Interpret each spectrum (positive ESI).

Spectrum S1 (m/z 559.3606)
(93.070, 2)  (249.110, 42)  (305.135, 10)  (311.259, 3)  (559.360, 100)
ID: Ion C31H52NaO7+, likely [M+Na]+ of C31H52O7; structure open. Observed at 14.4 min.
Peak assignments: m/z 93.070 C7H9+ | m/z 249.110 C12H18NaO4+ | m/z 305.135 C15H22NaO5+ | m/z 311.259 C19H35O3+ | m/z 559.360 C31H52NaO7+ precursor

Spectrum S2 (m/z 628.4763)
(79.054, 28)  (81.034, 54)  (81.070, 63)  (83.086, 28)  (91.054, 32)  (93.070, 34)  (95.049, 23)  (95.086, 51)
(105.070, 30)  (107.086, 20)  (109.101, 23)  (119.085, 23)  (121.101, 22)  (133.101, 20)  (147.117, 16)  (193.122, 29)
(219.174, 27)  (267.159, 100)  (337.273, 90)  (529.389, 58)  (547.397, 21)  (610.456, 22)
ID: Ion formula probably C35H66NO8+. Observed at 14.5 min.
Peak assignments: m/z 79.054 C6H7+ | m/z 81.034 C5H5O+ | m/z 81.070 C6H9+ | m/z 83.086 C6H11+ | m/z 91.054 C7H7+ | m/z 93.070 C7H9+ | m/z 95.049 C6H7O+ | m/z 95.086 C7H11+ | m/z 105.070 C8H9+ | m/z 107.086 C8H11+ | m/z 109.101 C8H13+ | m/z 119.085 C9H11+ | m/z 121.101 C9H13+ | m/z 133.101 C10H13+ | m/z 147.117 C11H15+ | m/z 193.122 C12H17O2+ | m/z 219.174 C15H23O+ | m/z 267.159 C15H23O4+ | m/z 337.273 C21H37O3+ | m/z 529.389 C33H53O5+ (C2H13NO3 lost) | m/z 547.397 C33H55O6+ (C2H11NO2 lost)

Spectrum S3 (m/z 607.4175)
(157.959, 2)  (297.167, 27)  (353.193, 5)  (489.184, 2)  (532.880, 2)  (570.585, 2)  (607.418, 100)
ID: Candidate ion formulas, none certain: C33H60NaO8+ (56% of fragment height). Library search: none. Observed at 14.7 min.

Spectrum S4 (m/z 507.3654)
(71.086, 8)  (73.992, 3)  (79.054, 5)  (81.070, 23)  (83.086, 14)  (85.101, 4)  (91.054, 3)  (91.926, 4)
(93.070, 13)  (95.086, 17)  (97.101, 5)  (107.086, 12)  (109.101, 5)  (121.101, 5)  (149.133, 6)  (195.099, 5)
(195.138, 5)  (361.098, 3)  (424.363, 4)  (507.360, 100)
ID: Fragments with one fitting formula: 149.133 C11H17+, 121.101 C9H13+, 109.101 C8H13+, 107.086 C8H11+, 97.101 C7H13+, 95.086 C7H11+, 93.070 C7H9+, 91.054 C7H7+, 85.101 C6H13+, 83.086 C6H11+, 81.070 C6H9+, 79.054 C6H7+, 71.086 C5H11+. Candidate ion formulas, none certain: C28H52NaO6+ (85% of fragment height); C30H51O6+ (80% of fragment height). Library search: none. Observed at 14.9 min.

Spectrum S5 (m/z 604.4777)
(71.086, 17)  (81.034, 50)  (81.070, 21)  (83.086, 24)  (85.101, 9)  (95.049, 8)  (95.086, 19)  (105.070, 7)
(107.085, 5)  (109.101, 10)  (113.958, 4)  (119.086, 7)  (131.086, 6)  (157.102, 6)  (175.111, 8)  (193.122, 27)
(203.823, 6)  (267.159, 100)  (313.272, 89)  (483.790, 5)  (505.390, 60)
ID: Fragments with one fitting formula: 131.086 C10H11+, 119.086 C9H11+, 109.101 C8H13+, 105.070 C8H9+, 95.086 C7H11+, 95.049 C6H7O+, 85.101 C6H13+, 83.086 C6H11+, 81.070 C6H9+, 81.034 C5H5O+, 71.086 C5H11+. Formula: undetermined. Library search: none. Observed at 15.0 min.

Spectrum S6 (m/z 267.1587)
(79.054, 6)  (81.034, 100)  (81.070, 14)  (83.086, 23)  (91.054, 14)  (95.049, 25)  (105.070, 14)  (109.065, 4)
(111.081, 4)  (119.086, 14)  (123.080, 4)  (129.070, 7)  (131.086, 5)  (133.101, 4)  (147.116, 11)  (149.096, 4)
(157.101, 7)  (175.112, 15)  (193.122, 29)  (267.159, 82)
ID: Ion C15H23O4+, likely [M+H]+ of C15H22O4; structure open. Observed at 15.1 min.
Possible structures for C15H22O4 [M+H]+ (probability): O=C(CCCCCCCc1ccco1)OCC1CO1 (in silico): 0.14 | none of these: 0.86
Peak assignments: m/z 79.054 C6H7+ (C9H16O4 lost) | m/z 81.034 C5H5O+ (C10H18O3 lost) | m/z 81.070 C6H9+ (C9H14O4 lost) | m/z 83.086 C6H11+ (C9H12O4 lost) | m/z 91.054 C7H7+ (C8H16O4 lost) | m/z 95.049 C6H7O+ (C9H16O3 lost) | m/z 105.070 C8H9+ (C7H14O4 lost) | m/z 109.065 C7H9O+ (C8H14O3 lost) | m/z 111.081 C7H11O+ (C8H12O3 lost) | m/z 119.086 C9H11+ (C6H12O4 lost) | m/z 123.080 C8H11O+ (C7H12O3 lost) | m/z 129.070 C10H9+ (C5H14O4 lost) | m/z 131.086 C10H11+ (C5H12O4 lost) | m/z 133.101 C10H13+ (C5H10O4 lost) | m/z 147.116 C11H15+ (C4H8O4 lost) | m/z 149.096 C10H13O+ (C5H10O3 lost) | m/z 157.101 C12H13+ (C3H10O4 lost) | m/z 175.112 C12H15O+ (C3H8O3 lost) | m/z 193.122 C12H17O2+ (C3H6O2 lost) | m/z 267.159 C15H23O4+ precursor

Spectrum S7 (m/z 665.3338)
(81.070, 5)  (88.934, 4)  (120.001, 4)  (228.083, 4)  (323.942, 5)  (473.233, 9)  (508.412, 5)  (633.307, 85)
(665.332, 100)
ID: Ion formula probably C39H45N4O6+. Observed at 15.1 min.
Possible structures for C39H44N4O6 [M+H]+ (probability): C=Cc1c2[nH]c(c1C)C=C1NC(C3=c4[nH]c(c(C)c4C(=O)C3C(=O)OC)=Cc3[nH]c(c(=CO)c3CC)=C2)C(CCC(=O)OCC=CC)C1C: 0.11 | C=Cc1c2[nH]c(c1C)C=C1NC(=C3c4[nH]c(c(C)c4C(=O)C3C(=O)OC)C=c3[nH]c(c(C=O)c3CC)=C2)C(CCC(=O)OCCCC)C1C: 0.05 | C=Cc1c(C)c2cc3nc(c(CC(=O)OC)c4nc(cc5[nH]c(cc1[nH]2)c(C)c5CC)C(C)=C4CCC(=O)OC)C(CCC(=O)OC)=C3C: 0.05 | C=CC1=C2C=c3[nH]c(c(CC)c3C)=Cc3[nH]c4c(c3C)C(=O)C(C(=O)OC)C4=C3NC(=CC(=C1C)[NH+]2[O-])C(C)C3CCC(=O)OCC=CC: 0.04 | CC=CCOC(=O)CCC1C2=C3c4[nH]c(c(C)c4C(=O)C3C(=O)OC)C=c3[nH]c(c(C=O)c3CC)=Cc3[nH]c(c(C)c3CC)C=C(N2)C1C: 0.03 | none of these: 0.72
Peak assignments: m/z 81.070 C6H9+ | m/z 633.307 C38H41N4O5+ (CH4O lost) | m/z 665.332 C39H45N4O6+ precursor

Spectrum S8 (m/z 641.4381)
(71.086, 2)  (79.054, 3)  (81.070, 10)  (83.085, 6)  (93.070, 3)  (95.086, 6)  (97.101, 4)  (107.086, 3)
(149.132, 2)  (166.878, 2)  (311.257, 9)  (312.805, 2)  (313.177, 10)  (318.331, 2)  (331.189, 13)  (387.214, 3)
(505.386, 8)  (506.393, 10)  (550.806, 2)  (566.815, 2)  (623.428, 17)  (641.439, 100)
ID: Precursor loses H2O to 623.428. Candidate ion formulas, none certain: C37H62NaO7+ (88% of fragment height); C34H61N2O9+ (81% of fragment height). Top candidate: [M+Na]+ of C37H62O7. Assuming C37H62NaO7+: assigned ions: 623.428 C37H60NaO6+, 505.386 C29H54NaO5+, 387.214 C21H32NaO5+, 331.189 C20H27O4+, 313.177 C18H26NaO3+, 311.257 C19H35O3+, 149.132 C11H17+, 107.086 C8H11+, 97.101 C7H13+, 95.086 C7H11+, 93.070 C7H9+, 83.085 C6H11+, 81.070 C6H9+, 79.054 C6H7+, 71.086 C5H11+. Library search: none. Observed at 15.4 min.

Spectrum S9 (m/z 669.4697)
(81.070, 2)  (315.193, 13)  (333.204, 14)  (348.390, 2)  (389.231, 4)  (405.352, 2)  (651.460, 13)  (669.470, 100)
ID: Precursor loses H2O to 651.460. Candidate ion formulas, none certain: C39H66NaO7+ (92% of fragment height). Top candidate: [M+Na]+ of C39H66O7. Assuming C39H66NaO7+: fragment formulas: 651.460 C39H64NaO6+, 405.352 C30H45+, 333.204 C18H30NaO4+, 315.193 C18H28NaO3+, 81.070 C6H9+. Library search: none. Observed at 15.5 min.

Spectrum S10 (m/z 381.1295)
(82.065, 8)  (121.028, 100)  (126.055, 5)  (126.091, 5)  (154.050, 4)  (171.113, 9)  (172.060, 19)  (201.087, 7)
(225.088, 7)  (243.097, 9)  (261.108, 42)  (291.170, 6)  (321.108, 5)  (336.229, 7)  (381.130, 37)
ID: Candidate ion formulas, none certain: C17H21N2O8+ (92% of fragment height). Top candidate: [M+H]+ of C17H20N2O8. Assuming C17H21N2O8+: main product ions: 321.108 C15H17N2O6+, 261.108 C10H17N2O6+, 243.097 C10H15N2O5+, 225.088 C10H13N2O4+, 201.087 C8H13N2O4+, 172.060 C7H10NO4+, 171.113 C8H15N2O2+, 154.050 C7H8NO3+, 126.091 C7H12NO+, 126.055 C6H8NO2+, 121.028 C7H5O2+, 82.065 C5H8N+. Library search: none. Observed at 15.6 min.

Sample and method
Organism or sample type: Solanum lycopersicum
Mass spectrometer: Q Exactive
Preparation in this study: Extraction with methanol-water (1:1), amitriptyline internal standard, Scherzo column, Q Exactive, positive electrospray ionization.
Run details: material: Leaves; extract: methanol-water (1:1); method: Scherzo column, positive ESI, Q Exactive
Study: Tomato Endophyte Positive Mode
